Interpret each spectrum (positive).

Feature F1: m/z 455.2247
**above 15% of base peak** 211.0941 [C9H16NaO4+] 267.1198 [C12H20NaO5+] 455.2256 [precursor]
**below 15%** 97.1018 [C7H13+] 107.0859 [C8H11+] 109.1016 [C8H13+] 125.0962 [C8H13O+] 133.1017 [C10H13+] 157.1012 [C12H13+] 189.1118 [C9H17O4+] 245.1383 [C12H21O5+] 399.2638
Interpretation: Tentative composition C21H36NaO9+. RT 459 s.

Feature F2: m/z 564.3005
**above 15% of base peak** 155.0704 [C8H11O3+] 173.0807 [C8H13O4+] 373.1851 [C18H29O8+]
**below 15%** 111.0442 [C6H7O2+] 119.0858 [C9H11+] 129.0551 [C6H9O3+] 131.0856 [C10H11+] 137.0956 [C9H13O+] 147.0657 [C6H11O4+] 176.0517 193.0863 [C11H13O3+] 197.1305 201.1122 [C10H17O4+] 338.6950 391.1316 392.1360 501.2376 564.2931
Interpretation: Tentative composition C26H46NO12+. (p = 0.68). RT 470 s.

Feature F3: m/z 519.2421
**above 15% of base peak** 111.0444 [C6H7O2+] 155.0701 [C8H11O3+] 173.0809 [C8H13O4+] 373.1860 [C18H29O8+]
**below 15%** 83.0498 [C5H7O+] 101.0600 [C5H9O2+] 129.0547 [C6H9O3+] 147.0651 [C6H11O4+] 183.1018 [C10H15O3+] 201.1116 [C10H17O4+] 245.1375
Interpretation: Ion C24H39O12+, likely [M+H]+ of C24H38O12; structure open. Likely class: Carboxylic acids and derivatives. (p = 0.75). RT 471 s.

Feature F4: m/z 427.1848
**above 15% of base peak** 173.0960 [C12H13O+] 234.1123 [C13H16NO3+] 427.1909 [precursor]
**below 15%** 100.0400 101.0602 [C5H9O2+] 102.0633 135.0805 [C9H11O+] 145.1009 147.0803 [C10H11O+] 155.0851 161.0961 [C11H13O+]
Interpretation: Tentatively CC(C)(c1ccc(OCC2CNC(=O)O2)cc1)c1ccc(OCC2CNC(=O)O2)cc1 (C23H26N2O6, [M+H]+). (p = 0.56). RT 472 s.
Ranked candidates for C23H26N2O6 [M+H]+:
CC(C)(c1ccc(OCC2CNC(=O)O2)cc1)c1ccc(OCC2CNC(=O)O2)cc1, p=56%
not listed, p=44%

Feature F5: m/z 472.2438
**above 15% of base peak** 173.0956 [C12H13O+] 234.1123 [C13H16NO3+] 427.1856 [C23H27N2O6+ (C2H7N lost)]
**below 15%** 95.0858 98.1027 135.0802 [C9H11O+] 146.9918 320.8335 415.2584 454.2261
Interpretation: Ion C25H34N3O6+, likely [M+H]+ of C25H33N3O6; structure open. (p = 0.81). RT 473 s.

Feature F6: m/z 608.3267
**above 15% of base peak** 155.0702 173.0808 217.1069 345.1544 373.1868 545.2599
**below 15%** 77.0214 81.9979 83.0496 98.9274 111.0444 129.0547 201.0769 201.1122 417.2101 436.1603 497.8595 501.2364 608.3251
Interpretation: By mass alone: 129.0547 C6H9O3+, 111.0444 C6H7O2+, 83.0496 C5H7O+. No formula scored well. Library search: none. RT 474 s.

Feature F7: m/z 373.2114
**above 15% of base peak** 83.0497 [C5H7O+] 91.0552 [C7H7+] 107.0858 [C8H11+] 119.0856 [C9H11+] 135.0804 [C9H11O+] 139.0750 [C8H11O2+] 151.0753 [C9H11O2+] 185.1326 [C14H17+] 200.7604 204.0661 [C11H10NO3+] 281.1551 [C19H21O2+ (C2H8N2O2 lost)] 281.1888 313.1798 [C20H25O3+ (CH4N2O lost)] 355.1506 355.1902
Interpretation: Tentative composition C21H29N2O4+. (p = 0.63). RT 476 s.
Ranked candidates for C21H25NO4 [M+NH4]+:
Tetrahydropalmatine, COc1cc2c(cc1OC)C1Cc3ccc(OC)c(OC)c3CN1CC2, p=30%
Isocorybulbine, COc1cc2c(cc1O)C1C(C)c3ccc(OC)c(OC)c3CN1CC2, p=3%
Corybulbine, COc1cc2c(cc1O)CCN1Cc3c(ccc(OC)c3OC)C(C)C21, p=3%
not listed, p=64%

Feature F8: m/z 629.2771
**above 15% of base peak** 413.1782 [C18H30NaO9+] 629.2771 [precursor]
**below 15%** 82.9406 122.0689 155.0705 [C8H11O3+] 173.0818 [C8H13O4+] 237.0585 [C6H14NaO8+] 439.1936 [C20H32NaO9+]
Interpretation: Ion C28H46NaO14+, likely [M+Na]+ of C28H46O14; structure open. Likely class: Carboxylic acids and derivatives. Another ion of the same compound would help confirm this. (p = 0.85). RT 477 s.

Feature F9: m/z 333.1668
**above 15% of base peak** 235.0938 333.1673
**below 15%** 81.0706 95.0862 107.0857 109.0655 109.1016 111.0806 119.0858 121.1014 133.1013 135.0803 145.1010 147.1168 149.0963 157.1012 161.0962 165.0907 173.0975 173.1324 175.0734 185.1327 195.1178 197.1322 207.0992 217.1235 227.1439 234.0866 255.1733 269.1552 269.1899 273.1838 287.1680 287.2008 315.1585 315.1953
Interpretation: By mass alone: 145.1010 C11H13+, 133.1013 C10H13+, 121.1014 C9H13+, 119.0858 C9H11+, 109.1016 C8H13+, 95.0862 C7H11+, 81.0706 C6H9+. Ranked ion formulas (unconfirmed): C17H26NaO5+ (81% of fragment height). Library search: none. RT 479 s.

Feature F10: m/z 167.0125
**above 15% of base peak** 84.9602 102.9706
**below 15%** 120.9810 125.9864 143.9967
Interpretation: Reads as inorganic or metal-containing ion. (p = 0.80). RT 497 s.

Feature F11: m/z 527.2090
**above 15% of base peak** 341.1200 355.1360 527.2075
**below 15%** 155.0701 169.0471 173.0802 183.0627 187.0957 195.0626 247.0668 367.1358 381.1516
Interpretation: Losses from the precursor: C6H10O4 to 381.1516. No formula scored well. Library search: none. RT 499 s.

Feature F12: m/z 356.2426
**above 15% of base peak** 209.1171 [C12H17O3+] 237.1120 255.1228 [C13H19O5+] 265.1797 [C16H25O3+ (C3H9NO2 lost)] 293.1746 [C17H25O4+ (C2H9NO lost)] 311.1851 [C17H27O5+ (C2H7N lost)]
**below 15%** 121.1014 127.0754 135.1168 163.1115 [C11H15O+] 181.1227 [C11H17O2+] 191.1067 [C12H15O2+] 233.1538 247.1669 283.1900 [C16H27O4+ (C3H7NO lost)]
Interpretation: Ion C19H34NO5+, likely [M+NH4]+ of C19H30O5; structure open. (p = 0.85). RT 499 s.

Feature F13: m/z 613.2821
**above 15% of base peak** 369.1512 [C16H26NaO8+] 613.2831 [precursor]
**below 15%** 111.0445 [C6H7O2+] 155.0700 [C8H11O3+] 173.0812 [C8H13O4+] 215.9551 241.1048 [C10H18NaO5+] 245.1378 [C12H21O5+] 348.8174 395.1673 [C18H28NaO8+]
Interpretation: Ion C28H46NaO13+, likely [M+Na]+ of C28H46O13; structure open. (p = 0.83). RT 506 s.

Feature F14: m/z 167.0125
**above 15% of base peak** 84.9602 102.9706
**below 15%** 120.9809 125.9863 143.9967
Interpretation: Reads as inorganic or metal-containing ion. (p = 0.80). RT 518 s.

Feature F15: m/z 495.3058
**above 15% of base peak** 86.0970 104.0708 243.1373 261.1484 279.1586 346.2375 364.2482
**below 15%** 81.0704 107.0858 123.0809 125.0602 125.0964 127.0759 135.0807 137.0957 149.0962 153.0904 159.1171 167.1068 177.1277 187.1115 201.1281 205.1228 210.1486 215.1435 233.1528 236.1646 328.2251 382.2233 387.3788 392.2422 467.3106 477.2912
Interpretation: Ranked ion formulas (unconfirmed): C26H43N2O7+ (94% of fragment height). If right, neutral C26H42N2O7, [M+H]+. Assuming C26H43N2O7+: main product ions: 467.3106 C25H43N2O6+, 392.2422 C22H34NO5+, 382.2233 C20H32NO6+, 364.2482 C21H34NO4+, 346.2375 C21H32NO3+, 279.1586 C16H23O4+, 261.1484 C16H21O3+, 236.1646 C14H22NO2+, 215.1435 C15H19O+, 210.1486 C12H20NO2+, 205.1228 C13H17O2+, 201.1281 C14H17O+, 187.1115 C13H15O+, 177.1277 C12H17O+, 167.1068 C10H15O2+, 159.1171 C12H15+, 153.0904 C9H13O2+, 149.0962 C10H13O+, 137.0957 C9H13O+, 135.0807 C9H11O+, 127.0759 C7H11O2+, 125.0964 C8H13O+, 125.0602 C7H9O2+, 123.0809 C8H11O+, 107.0858 C8H11+, 104.0708 C4H10NO2+, 86.0970 C5H12N+, 81.0704 C6H9+. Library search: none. RT 528 s.

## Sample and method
Source given for the study: environmental samples
Acquired on: Q Exactive
Preparation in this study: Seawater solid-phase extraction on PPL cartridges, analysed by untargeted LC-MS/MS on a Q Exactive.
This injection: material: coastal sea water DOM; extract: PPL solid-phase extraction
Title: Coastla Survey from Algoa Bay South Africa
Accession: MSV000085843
